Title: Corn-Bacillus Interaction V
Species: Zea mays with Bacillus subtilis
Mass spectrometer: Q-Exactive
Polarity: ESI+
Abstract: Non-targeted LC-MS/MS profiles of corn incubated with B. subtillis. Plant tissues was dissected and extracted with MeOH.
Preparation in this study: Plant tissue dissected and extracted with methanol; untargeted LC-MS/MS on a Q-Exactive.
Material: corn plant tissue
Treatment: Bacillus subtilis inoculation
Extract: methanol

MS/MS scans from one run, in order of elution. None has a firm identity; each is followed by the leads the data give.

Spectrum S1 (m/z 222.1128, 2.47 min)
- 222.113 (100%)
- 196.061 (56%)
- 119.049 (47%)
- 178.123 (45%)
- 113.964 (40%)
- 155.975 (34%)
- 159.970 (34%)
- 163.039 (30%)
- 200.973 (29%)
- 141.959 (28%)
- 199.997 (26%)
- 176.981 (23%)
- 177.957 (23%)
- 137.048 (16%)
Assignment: Best ion formula, uncertain: C12H16NO3+. Much of the strong signal is not assigned to this ion.

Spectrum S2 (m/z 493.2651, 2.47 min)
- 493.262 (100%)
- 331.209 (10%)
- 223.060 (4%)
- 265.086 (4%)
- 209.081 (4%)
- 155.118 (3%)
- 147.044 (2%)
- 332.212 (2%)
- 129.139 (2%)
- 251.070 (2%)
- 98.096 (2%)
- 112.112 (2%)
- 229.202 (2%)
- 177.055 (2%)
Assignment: Best ion formula, uncertain: C21H42NaO11+. This scan alone may not settle the call. Confidence 0.67.
Annotated peaks: m/z 493.262 C21H42NaO11+ precursor | m/z 331.209 C15H32NaO6+ | m/z 223.060 C11H11O5+ | m/z 209.081 C11H13O4+ | m/z 177.055 C10H9O3+ | m/z 147.044 C9H7O2+

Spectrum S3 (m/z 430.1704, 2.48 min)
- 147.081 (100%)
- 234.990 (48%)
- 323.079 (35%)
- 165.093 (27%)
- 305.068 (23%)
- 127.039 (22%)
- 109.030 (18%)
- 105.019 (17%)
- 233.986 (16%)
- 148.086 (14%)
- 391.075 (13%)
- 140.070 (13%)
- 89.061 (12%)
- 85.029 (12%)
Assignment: The ion is C19H28NO10+. This scan alone may not settle the call.

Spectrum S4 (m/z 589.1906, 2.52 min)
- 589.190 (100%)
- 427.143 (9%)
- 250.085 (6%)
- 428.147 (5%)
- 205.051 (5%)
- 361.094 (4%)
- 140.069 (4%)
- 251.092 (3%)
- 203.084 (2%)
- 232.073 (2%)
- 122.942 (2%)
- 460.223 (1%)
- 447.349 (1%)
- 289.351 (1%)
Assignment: C27H34NaO13+; most likely C27H34O13 as [M+Na]+. No structure assigned. Confidence 0.82.
Annotated peaks: m/z 589.190 C27H34NaO13+ precursor | m/z 361.094 C18H17O8+ | m/z 251.092 C13H15O5+ | m/z 250.085 C13H14O5+• | m/z 232.073 C13H12O4+• | m/z 205.051 C11H9O4+

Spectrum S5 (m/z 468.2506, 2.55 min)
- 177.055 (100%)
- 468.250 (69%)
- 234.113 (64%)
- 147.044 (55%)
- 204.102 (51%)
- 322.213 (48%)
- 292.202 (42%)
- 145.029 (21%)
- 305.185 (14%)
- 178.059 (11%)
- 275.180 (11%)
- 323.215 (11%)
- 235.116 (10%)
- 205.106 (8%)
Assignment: Tentatively COc1cc(C=CC(=O)NCCCCNCCCNC(=O)C=Cc2ccc(O)cc2)ccc1O or a related isomer (C26H33N3O5, [M+H]+). Confidence 0.52.
Annotated peaks: m/z 468.250 C26H34N3O5+ precursor | m/z 322.213 C17H28N3O3+ | m/z 305.185 C17H25N2O3+ | m/z 292.202 C16H26N3O2+ | m/z 275.180 C21H23+ | m/z 234.113 C13H16NO3+ | m/z 204.102 C12H14NO2+ | m/z 177.055 C10H9O3+ | m/z 147.044 C9H7O2+ | m/z 145.029 C9H5O2+
Candidates for C26H33N3O5 [M+H]+, with the chance of each: 4% COc1cc(C=CC(=O)NCCCCNCCCNC(=O)C=Cc2ccc(O)cc2)ccc1O | 4% COc1cc(C=CC(=O)NCCCN(CCCCN)C(=O)C=Cc2ccc(O)cc2)ccc1O | 3% COc1cc(C=CC(=O)NCCCNCCCCNC(=O)C=Cc2ccc(O)cc2)ccc1O | 3% COc1cc(C=CC(=O)N(CCCCN)CCCNC(=O)C=Cc2ccc(O)cc2)ccc1O | 86% none of these

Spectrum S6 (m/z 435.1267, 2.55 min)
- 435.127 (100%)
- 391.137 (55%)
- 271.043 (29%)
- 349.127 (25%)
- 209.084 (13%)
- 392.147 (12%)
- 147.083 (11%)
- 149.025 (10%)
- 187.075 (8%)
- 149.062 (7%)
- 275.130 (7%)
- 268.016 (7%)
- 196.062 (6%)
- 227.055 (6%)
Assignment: C19H24NaO10+; most likely C19H24O10 as [M+Na]+. No structure assigned. Confidence 0.79.
Annotated peaks: m/z 435.127 C19H24NaO10+ precursor | m/z 391.137 C18H24NaO8+ (loss of CO2) | m/z 349.127 C16H22NaO7+ (loss of C3H2O3) | m/z 271.043 C9H12NaO8+ | m/z 227.055 C10H11O6+ | m/z 187.075 C12H11O2+
Candidates for C19H24O10 [M+Na]+, with the chance of each: 14% C=CCc1ccc(OC2OC(COC(=O)CC(=O)O)C(O)C(O)C2O)c(OC)c1 | 86% none of these

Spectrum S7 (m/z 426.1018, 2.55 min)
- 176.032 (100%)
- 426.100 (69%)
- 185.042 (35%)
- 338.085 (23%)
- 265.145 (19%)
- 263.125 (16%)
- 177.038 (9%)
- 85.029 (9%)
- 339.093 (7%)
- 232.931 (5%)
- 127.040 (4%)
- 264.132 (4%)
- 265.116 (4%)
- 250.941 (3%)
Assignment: C16H21NNaO11+; most likely C16H21NO11 as [M+Na]+. No structure assigned. Confidence 0.80.
Annotated peaks: m/z 426.100 C16H21NNaO11+ precursor | m/z 339.093 C12H19O11+ (loss of C4H2NNa) | m/z 338.085 C13H17NNaO8+ (loss of C3H4O3) | m/z 263.125 C13H20NaO4+ | m/z 185.042 C6H10NaO5+ | m/z 176.032 C7H7NNaO3+ | m/z 85.029 C4H5O2+

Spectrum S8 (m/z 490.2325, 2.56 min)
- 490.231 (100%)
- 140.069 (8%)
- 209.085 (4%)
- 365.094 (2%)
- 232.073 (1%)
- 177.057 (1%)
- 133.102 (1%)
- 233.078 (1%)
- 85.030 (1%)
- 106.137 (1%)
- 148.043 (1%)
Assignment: C26H33N3NaO5+; most likely C26H33N3O5 as [M+Na]+. No structure assigned. This scan alone may not settle the call. Confidence 0.77.
Annotated peaks: m/z 490.231 C26H33N3NaO5+ precursor | m/z 233.078 C11H14NaO4+ | m/z 209.085 C14H11NO+• | m/z 177.057 C13H7N+• | m/z 140.069 C5H11NNaO2+ | m/z 133.102 C10H13+
Candidates for C26H33N3O5 [M+Na]+, with the chance of each: 6% COc1cc(C=CC(=O)N(CCCCN)CCCNC(=O)C=Cc2ccc(O)cc2)ccc1O | 4% COc1cc(C=CC(=O)N(CCCN)CCCCNC(=O)C=Cc2ccc(O)cc2)ccc1O | 3% COc1cc(C=CC(=O)N(CCCCNCCCN)C(=O)C=Cc2ccc(O)cc2)ccc1O (in silico) | 3% COc1cc(C=CC(=O)NCCCCN(CCCN)C(=O)C=Cc2ccc(O)cc2)ccc1O | 3% COc1cc(C=CC(=O)NCCCN(CCCCN)C(=O)C=Cc2ccc(O)cc2)ccc1O | 81% none of these

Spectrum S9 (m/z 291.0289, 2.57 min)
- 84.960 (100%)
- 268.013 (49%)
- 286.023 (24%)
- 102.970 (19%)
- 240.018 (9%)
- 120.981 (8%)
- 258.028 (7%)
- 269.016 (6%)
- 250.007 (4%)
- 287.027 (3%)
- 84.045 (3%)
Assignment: Likely calcium adduct ion: CaC11H11N2O5+. Confidence 0.65.

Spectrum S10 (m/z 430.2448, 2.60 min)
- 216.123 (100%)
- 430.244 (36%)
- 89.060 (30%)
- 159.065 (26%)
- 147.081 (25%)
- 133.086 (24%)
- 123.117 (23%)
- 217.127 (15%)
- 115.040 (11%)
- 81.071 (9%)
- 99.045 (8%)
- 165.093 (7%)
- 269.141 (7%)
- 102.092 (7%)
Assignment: Tentatively COC(=O)CCC(=O)OCCN1C(C)(C)CC(OC(=O)CCC(=O)OC)CC1(C)C (C21H35NO8, [M+H]+). Confidence 0.63.
Annotated peaks: m/z 430.244 C21H36NO8+ precursor | m/z 216.123 C10H18NO4+ | m/z 159.065 C7H11O4+ | m/z 147.081 C10H11O+ | m/z 133.086 C6H13O3+ | m/z 123.117 C9H15+ | m/z 102.092 C5H12NO+ | m/z 89.060 C4H9O2+ | m/z 81.071 C6H9+
Candidates for C21H35NO8 [M+H]+, with the chance of each: 63% COC(=O)CCC(=O)OCCN1C(C)(C)CC(OC(=O)CCC(=O)OC)CC1(C)C | 37% none of these

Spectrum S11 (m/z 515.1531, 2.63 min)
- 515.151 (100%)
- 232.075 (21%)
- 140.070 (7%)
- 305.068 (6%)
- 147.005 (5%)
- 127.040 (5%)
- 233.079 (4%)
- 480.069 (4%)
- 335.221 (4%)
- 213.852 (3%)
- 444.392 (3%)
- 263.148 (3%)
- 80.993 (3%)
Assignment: Best ion formula, uncertain: C25H28ClN4O4S+. Confidence 0.51.
Annotated peaks: m/z 515.151 C25H28ClN4O4S+ precursor | m/z 263.148 C16H23OS+ | m/z 140.070 C5H8N4O+•
Candidates for C25H27ClN4O4S [M+H]+, with the chance of each: 24% CCc1ccccc1-c1nc(NS(=O)(=O)c2cccc(N3CCCC(C)(C(=O)O)C3)n2)ccc1Cl | 6% Cc1cccc(C)c1-c1nc(NS(=O)(=O)c2cccc(N3CCCC(C)(C(=O)O)C3)n2)ccc1Cl | 6% Cc1cccc(C)c1-c1nc(NS(=O)(=O)c2cccc(N3CCC(C)(C(=O)O)CC3)n2)ccc1Cl | 64% none of these

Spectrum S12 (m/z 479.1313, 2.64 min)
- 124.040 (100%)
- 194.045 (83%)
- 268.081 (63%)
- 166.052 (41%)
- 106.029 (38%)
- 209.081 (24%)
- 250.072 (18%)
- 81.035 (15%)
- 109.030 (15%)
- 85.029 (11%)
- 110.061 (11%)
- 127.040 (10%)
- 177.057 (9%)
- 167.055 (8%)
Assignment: By mass alone: 124.040 C6H6NO2+, 85.029 C4H5O2+. No formula scored well. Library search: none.

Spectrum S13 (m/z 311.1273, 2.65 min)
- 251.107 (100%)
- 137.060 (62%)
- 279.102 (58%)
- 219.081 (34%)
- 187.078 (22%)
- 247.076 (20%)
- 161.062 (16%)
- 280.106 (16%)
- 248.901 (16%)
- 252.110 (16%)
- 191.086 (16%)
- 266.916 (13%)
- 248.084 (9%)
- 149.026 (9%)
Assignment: Best ion formula, uncertain: C19H19O4+. This scan alone may not settle the call. Confidence 0.77.
Annotated peaks: m/z 279.102 C18H15O3+ (loss of CH4O) | m/z 251.107 C17H15O2+ (loss of C2H4O2) | m/z 247.076 C17H11O2+ (loss of C2H8O2) | m/z 219.081 C16H11O+ (loss of C3H8O3) | m/z 191.086 C15H11+ | m/z 137.060 C8H9O2+

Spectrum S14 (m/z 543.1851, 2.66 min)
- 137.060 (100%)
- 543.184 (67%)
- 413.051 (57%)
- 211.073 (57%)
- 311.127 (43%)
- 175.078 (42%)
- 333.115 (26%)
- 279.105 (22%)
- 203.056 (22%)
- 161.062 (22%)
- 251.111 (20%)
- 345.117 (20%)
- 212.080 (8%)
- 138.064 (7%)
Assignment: Tentatively COc1cc(C2Oc3c(OC)cc(C=CCOC4OC(CO)C(O)C(O)C4O)cc3C2CO)ccc1O or a related isomer (C26H32O11, [M+Na]+). Class: 2-arylbenzofuran flavonoids. Confidence 0.52.
Annotated peaks: m/z 543.184 C26H32NaO11+ precursor | m/z 413.051 C18H14NaO10+ | m/z 333.115 C12H22NaO9+ | m/z 279.105 C9H20NaO8+ | m/z 211.073 C12H12NaO2+ | m/z 203.056 C8H11O6+ | m/z 137.060 C8H9O2+
Candidates for C26H32O11 [M+Na]+, with the chance of each: 35% COc1cc(C2Oc3c(OC)cc(C=CCOC4OC(CO)C(O)C(O)C4O)cc3C2CO)ccc1O | 8% Dehydrodiconiferyl alcohol 4-O-beta-D-glucopyranoside, COc1cc(C2Oc3c(OC)cc(C=CCO)cc3C2CO)ccc1OC1OC(CO)C(O)C(O)C1O | 57% none of these

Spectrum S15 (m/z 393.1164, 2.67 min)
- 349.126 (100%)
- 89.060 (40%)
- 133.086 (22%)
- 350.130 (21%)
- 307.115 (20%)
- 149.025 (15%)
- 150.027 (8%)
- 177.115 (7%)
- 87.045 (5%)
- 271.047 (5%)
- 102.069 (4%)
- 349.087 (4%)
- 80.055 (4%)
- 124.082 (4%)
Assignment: Losses from the precursor: CO2 to 349.126, C3H2O3 to 307.115. By mass alone: 89.060 C4H9O2+, 87.045 C4H7O2+. No formula scored well. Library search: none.
